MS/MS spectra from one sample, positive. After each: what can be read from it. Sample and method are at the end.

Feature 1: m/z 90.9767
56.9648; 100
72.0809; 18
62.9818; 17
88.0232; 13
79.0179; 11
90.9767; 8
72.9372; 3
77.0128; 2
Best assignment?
Reads as inorganic or metal-containing ion. A better scan would help confirm this. Collision energy 20.

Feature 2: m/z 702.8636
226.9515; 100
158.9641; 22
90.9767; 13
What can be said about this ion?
Reads as salt cluster ion (C7H14O21P2Na9+). A better scan would help confirm this. Collision energy 30.

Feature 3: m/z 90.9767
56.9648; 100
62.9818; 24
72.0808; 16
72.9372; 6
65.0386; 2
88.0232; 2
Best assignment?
Reads as inorganic or metal-containing ion. Collision energy 25.

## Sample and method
Organism listed for the study: Homo sapiens
Dataset: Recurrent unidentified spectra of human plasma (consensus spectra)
